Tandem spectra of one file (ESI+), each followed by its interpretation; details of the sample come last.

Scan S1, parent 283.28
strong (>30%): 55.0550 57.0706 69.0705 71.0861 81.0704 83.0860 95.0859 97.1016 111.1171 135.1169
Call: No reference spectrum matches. Formula: undetermined. Low-mass fragments fit 83.0860 C6H11+, 81.0704 C6H9+, 71.0861 C5H11+, 69.0705 C5H9+, 57.0706 C4H9+, 55.0550 C4H7+. Elutes at 441 s.

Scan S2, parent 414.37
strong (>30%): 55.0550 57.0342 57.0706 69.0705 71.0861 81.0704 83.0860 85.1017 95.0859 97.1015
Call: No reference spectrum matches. Formula: undetermined. Low-mass fragments fit 97.1015 C7H13+, 95.0859 C7H11+, 85.1017 C6H13+, 83.0860 C6H11+, 81.0704 C6H9+, 71.0861 C5H11+, 69.0705 C5H9+, 57.0706 C4H9+, 57.0342 C3H5O+, 55.0550 C4H7+. Elutes at 440 s.

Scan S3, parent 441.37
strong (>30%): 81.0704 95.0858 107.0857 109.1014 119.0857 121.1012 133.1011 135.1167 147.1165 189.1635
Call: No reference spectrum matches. Formula: undetermined. Low-mass fragments fit 119.0857 C9H11+, 109.1014 C8H13+, 107.0857 C8H11+, 95.0858 C7H11+, 81.0704 C6H9+. Elutes at 442 s.

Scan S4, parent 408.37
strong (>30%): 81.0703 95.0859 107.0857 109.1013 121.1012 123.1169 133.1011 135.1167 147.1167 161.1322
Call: Tentative composition C30H47+. What was isolated is the M+1 isotope of that ion. Elutes at 441 s.

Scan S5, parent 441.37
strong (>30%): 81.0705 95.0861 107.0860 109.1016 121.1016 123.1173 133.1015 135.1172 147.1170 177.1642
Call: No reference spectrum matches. Formula: undetermined. Low-mass fragments fit 109.1016 C8H13+, 107.0860 C8H11+, 95.0861 C7H11+, 81.0705 C6H9+. Elutes at 446 s.

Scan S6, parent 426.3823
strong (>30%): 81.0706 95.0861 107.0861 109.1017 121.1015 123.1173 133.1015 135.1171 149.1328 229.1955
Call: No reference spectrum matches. Formula: undetermined. Low-mass fragments fit 109.1017 C8H13+, 107.0861 C8H11+, 95.0861 C7H11+, 81.0706 C6H9+. Elutes at 446 s.

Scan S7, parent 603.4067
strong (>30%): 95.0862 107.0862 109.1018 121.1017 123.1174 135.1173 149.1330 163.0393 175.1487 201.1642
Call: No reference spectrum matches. Formula: undetermined. Low-mass fragments fit 109.1018 C8H13+, 107.0862 C8H11+, 95.0862 C7H11+. Elutes at 446 s.

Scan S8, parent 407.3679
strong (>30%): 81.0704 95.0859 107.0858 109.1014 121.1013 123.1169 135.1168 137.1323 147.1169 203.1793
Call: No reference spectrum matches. Formula: undetermined. Low-mass fragments fit 137.1323 C10H17+, 109.1014 C8H13+, 107.0858 C8H11+, 95.0859 C7H11+, 81.0704 C6H9+. Elutes at 443 s.

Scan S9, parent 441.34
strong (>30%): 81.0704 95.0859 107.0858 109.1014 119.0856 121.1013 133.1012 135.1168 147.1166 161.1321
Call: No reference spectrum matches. Formula: undetermined. Low-mass fragments fit 161.1321 C12H17+, 119.0856 C9H11+, 109.1014 C8H13+, 107.0858 C8H11+, 95.0859 C7H11+, 81.0704 C6H9+. Elutes at 442 s.

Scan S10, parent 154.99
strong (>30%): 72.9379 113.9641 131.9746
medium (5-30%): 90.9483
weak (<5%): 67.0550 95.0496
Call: Reads as inorganic or metal-containing ion. Elutes at 446 s.

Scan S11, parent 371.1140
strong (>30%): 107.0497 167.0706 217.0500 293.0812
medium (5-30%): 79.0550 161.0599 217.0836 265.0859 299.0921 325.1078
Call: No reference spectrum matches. Formula: undetermined. Low-mass fragments fit 107.0497 C7H7O+, 79.0550 C6H7+. Elutes at 445 s.

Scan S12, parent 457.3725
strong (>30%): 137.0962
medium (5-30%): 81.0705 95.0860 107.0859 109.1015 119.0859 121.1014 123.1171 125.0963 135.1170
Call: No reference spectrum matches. Formula: undetermined. Low-mass fragments fit 137.0962 C9H13O+, 125.0963 C8H13O+, 119.0859 C9H11+, 109.1015 C8H13+, 107.0859 C8H11+, 95.0860 C7H11+, 81.0705 C6H9+. Elutes at 445 s.

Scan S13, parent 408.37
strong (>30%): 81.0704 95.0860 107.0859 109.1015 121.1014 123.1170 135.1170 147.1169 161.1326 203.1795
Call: Tentative composition C30H47+. What was isolated is the M+1 isotope of that ion. Elutes at 445 s.

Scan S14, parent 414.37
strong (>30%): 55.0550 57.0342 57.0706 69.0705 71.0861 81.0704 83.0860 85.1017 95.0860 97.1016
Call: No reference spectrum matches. Formula: undetermined. Low-mass fragments fit 97.1016 C7H13+, 95.0860 C7H11+, 85.1017 C6H13+, 83.0860 C6H11+, 81.0704 C6H9+, 71.0861 C5H11+, 69.0705 C5H9+, 57.0706 C4H9+, 57.0342 C3H5O+, 55.0550 C4H7+. Elutes at 444 s.

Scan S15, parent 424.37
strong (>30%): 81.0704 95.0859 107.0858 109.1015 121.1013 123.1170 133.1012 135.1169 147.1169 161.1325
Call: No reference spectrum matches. Formula: undetermined. Low-mass fragments fit 161.1325 C12H17+, 109.1015 C8H13+, 107.0858 C8H11+, 95.0859 C7H11+, 81.0704 C6H9+. Elutes at 443 s.

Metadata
Sample origin: Euphorbiaceae
Instrument: Q-Exactive Plus
Preparation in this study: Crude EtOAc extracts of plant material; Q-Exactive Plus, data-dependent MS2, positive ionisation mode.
Method: Q-Exactive Plus, ddMS2, positive mode
Material: plant crude extract
Extract: ethyl acetate
Setting: New Caledonia
Study: New Caledonian Euphorbiaceae part1
Tags: euphorbiaceae, new-caledonia
MassIVE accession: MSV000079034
